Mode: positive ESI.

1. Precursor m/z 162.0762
84.0448 27 C4H6NO+
85.0270 3
85.0483 2
86.9901 3
88.0389 4 C3H6NO2+
98.0649 3
102.0887 2
103.0371 3
103.0940 3
105.0006 5
115.0363 2
116.0697 18 C5H10NO2+
116.0974 2
117.0722 5
120.9633 2
130.0495 19 C5H8NO3+
130.1578 2
131.0493 3
144.0625 3
144.1033 3
145.0376 12
146.0331 3
162.0766 100 precursor
-> C6H12NO4+; most likely C6H11NO4 as [M+H]+. No structure assigned. A better scan would help confirm this. Confidence 0.84. tR 0.4 min.
Structure candidates for C6H11NO4 [M+H]+, most likely first: Glutamic acid gamma methyl ester, COC(=O)CCC(N)C(=O)O, p=0.20; 2-Amino-3-methylpentanedioic acid, CC(CC(=O)O)C(N)C(=O)O, p=0.03; not listed, p=0.77

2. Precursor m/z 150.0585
75.0601 2
76.0286 1
79.0523 2
81.9997 1
85.0104 1
90.0501 2
102.0545 5 C4H8NO2+
103.0429 1
103.0590 2
104.0527 36 C4H10NS+
105.0565 1
107.9566 1
127.9979 2
128.0253 6
131.0239 1
133.0327 32 C5H9O2S+
134.0298 2
135.0304 1
150.0587 100 precursor
-> Likely Methionine, CSCCC(N)C(=O)O (C5H11NO2S, [M+H]+). Likely class: Carboxylic acids and derivatives. Confidence 0.89. tR 0.4 min.
Structure candidates for C5H11NO2S [M+H]+, most likely first: Methionine, CSCCC(N)C(=O)O, p=0.89; not listed, p=0.11

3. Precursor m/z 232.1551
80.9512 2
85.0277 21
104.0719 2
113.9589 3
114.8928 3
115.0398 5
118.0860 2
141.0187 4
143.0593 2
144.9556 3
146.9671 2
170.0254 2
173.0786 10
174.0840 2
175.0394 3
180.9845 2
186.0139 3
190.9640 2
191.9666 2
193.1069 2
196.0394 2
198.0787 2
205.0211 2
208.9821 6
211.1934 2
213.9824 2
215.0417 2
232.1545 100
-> Ion formula C11H22NO4+; adduct and structure open. tR 0.4 min.

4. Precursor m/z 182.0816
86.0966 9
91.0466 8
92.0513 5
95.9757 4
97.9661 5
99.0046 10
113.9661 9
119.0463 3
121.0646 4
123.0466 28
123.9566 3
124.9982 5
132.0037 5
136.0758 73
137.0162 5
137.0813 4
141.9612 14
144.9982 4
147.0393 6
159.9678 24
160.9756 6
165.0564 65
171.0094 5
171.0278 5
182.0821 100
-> Ion formula C9H12NO3+; adduct and structure open. A better scan would help confirm this. tR 0.4 min.

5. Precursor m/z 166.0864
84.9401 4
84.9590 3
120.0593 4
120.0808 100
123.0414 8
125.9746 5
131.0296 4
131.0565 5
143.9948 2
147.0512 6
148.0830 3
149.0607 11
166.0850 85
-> Mass differences fit NH3 to 149.0607, CH2O2 to 120.0808. Formula candidates: C9H12NO2+ (score 0.80, explains 39%). If right, neutral C9H11NO2, [M+H]+. Under C9H12NO2+: fragments: 149.0607 C9H9O2+, 120.0808 C8H10N+. tR 0.5 min.

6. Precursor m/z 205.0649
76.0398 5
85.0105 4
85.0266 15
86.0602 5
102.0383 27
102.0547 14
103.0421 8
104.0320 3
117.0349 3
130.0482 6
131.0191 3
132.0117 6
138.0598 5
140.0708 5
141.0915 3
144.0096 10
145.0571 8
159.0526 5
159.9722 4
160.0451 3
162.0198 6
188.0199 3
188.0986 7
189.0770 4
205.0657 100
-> C7H13N2O3S+; most likely C7H12N2O3S as [M+H]+. No structure assigned. tR 0.5 min.

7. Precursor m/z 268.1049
119.0369 2
133.0504 2
136.0621 100 C5H6N5+ protonated adenine
137.0456 80 C5H5N4O+
138.0499 7
156.0730 1
237.0746 1
266.1424 1
268.1045 60 precursor
-> Likely Adenosine, Nc1ncnc2c1ncn2C1OC(CO)C(O)C1O (C10H13N5O4, [M+H]+). Confidence 0.82. tR 0.6 min.
Structure candidates for C10H13N5O4 [M+H]+, most likely first: Adenosine, Nc1ncnc2c1ncn2C1OC(CO)C(O)C1O, p=0.82; not listed, p=0.18

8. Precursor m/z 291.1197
84.0427 23
85.0297 8 C4H5O2+
116.0708 39 C5H10NO2+
120.0485 11
127.0353 8
130.0516 35 C8H6N2+•
141.9702 8
144.1003 10
145.0493 9 C6H9O4+
149.0157 14
152.0683 19
159.0279 64 C6H7O5+
162.0784 65 C9H10N2O+•
168.0672 17 C8H10NO3+
174.1166 12
182.0842 9
209.0936 9 C10H13N2O3+
224.0552 10 C10H10NO5+
228.0853 12 C10H14NO5+
230.1370 9
230.9344 8
238.9268 8
274.0887 16
274.1236 9
275.0457 9
276.1454 37
289.1253 9
291.1199 100 precursor
-> Best ion formula, uncertain: C11H19N2O7+. Likely class: Carboxylic acids and derivatives. Confidence 0.59. tR 0.6 min.

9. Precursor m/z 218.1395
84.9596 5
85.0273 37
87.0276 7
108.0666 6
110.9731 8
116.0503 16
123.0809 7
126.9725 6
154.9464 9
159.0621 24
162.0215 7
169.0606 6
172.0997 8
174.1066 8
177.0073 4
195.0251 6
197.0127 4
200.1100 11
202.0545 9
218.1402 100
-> Ion formula C10H20NO4+; adduct and structure open. tR 0.6 min.

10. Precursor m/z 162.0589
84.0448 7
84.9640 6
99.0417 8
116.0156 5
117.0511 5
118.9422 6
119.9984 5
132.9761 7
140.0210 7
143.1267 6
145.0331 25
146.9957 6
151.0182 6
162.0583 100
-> C6H12NO2S+; most likely C6H11NO2S as [M+H]+. No structure assigned. tR 0.6 min.

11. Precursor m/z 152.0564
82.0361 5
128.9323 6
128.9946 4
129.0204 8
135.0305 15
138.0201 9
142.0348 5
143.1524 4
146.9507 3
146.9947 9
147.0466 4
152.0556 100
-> Best ion formula, uncertain: C5H6N5O+. tR 0.6 min.

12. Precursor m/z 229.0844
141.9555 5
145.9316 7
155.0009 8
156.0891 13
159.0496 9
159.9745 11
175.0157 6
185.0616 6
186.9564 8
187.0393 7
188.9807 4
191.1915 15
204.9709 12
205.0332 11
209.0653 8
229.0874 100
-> Best ion formula, uncertain: C14H13O3+. A better scan would help confirm this. tR 0.8 min.

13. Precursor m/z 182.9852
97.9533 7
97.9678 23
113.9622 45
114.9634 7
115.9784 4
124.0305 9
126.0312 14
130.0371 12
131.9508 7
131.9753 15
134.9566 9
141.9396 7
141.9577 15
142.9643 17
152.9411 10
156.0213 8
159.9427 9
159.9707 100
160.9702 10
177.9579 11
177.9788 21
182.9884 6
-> Likely inorganic or metal-containing ion. Confidence 0.80. tR 1.0 min.

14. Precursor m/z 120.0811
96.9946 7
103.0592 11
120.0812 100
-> Best ion formula, uncertain: C8H10N+. A better scan would help confirm this. tR 1.1 min.

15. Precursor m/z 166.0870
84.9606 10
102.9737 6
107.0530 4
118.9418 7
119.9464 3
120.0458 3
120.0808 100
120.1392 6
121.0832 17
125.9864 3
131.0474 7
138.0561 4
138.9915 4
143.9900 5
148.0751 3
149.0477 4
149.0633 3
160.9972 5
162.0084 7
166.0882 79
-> Mass differences fit CH2O2 to 120.0808. Low-mass fragments fit 120.0808 C8H10N+. Formula candidates: C9H12NO2+ (score 0.94, explains 34%). If right, neutral C9H11NO2, [M+H]+. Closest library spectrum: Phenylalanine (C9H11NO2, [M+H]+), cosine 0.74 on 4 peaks; too weak to name it. tR 1.1 min.

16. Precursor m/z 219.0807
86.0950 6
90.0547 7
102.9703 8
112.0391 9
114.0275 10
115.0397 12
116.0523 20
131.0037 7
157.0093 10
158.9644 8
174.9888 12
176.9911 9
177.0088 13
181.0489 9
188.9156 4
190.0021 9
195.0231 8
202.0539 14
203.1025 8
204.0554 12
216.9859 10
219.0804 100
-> Mass differences fit NH3 to 202.0539. Low-mass fragments fit 115.0397 C5H7O3+, 112.0391 C5H6NO2+, 90.0547 C3H8NO2+. tR 1.4 min.

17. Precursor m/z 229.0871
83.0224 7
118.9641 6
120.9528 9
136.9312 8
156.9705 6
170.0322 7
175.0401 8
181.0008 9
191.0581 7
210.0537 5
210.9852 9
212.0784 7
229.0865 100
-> Best ion formula, uncertain: C14H13O3+. A better scan would help confirm this. tR 1.8 min.

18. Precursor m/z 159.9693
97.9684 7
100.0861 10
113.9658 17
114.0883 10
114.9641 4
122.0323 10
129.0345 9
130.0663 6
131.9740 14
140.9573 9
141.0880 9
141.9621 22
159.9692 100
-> Likely inorganic or metal-containing ion. A better scan would help confirm this. Confidence 0.68. tR 1.9 min.

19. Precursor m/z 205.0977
102.0375 2
102.9693 3
105.0301 2
112.0285 9
115.0391 3
115.0525 5
117.0704 2
118.0653 6 C8H8N+ (piece *c1c[nH]c2ccccc12)
121.0352 3
130.0701 4
132.0758 4
133.0817 4
142.0669 2
143.0729 6
145.0850 2
146.0603 15 C9H8NO+
158.0335 3
159.0934 7
160.0868 4
170.0648 2
179.0147 2
183.0234 3
188.0413 6
188.0714 100 C11H10NO2+
189.0735 12
189.0994 2
195.0149 3
205.0957 33 precursor
-> Likely Tryptophan, NC(Cc1c[nH]c2ccccc12)C(=O)O (C11H12N2O2, [M+H]+). A better scan would help confirm this. Confidence 0.72. tR 2.1 min.
Structure candidates for C11H12N2O2 [M+H]+, most likely first: Tryptophan, NC(Cc1c[nH]c2ccccc12)C(=O)O, p=0.72; not listed, p=0.28

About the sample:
Source: Mus musculus
Instrument: maXis
Treatment: saline, no Streptococcus
Material: fetal liver
Study: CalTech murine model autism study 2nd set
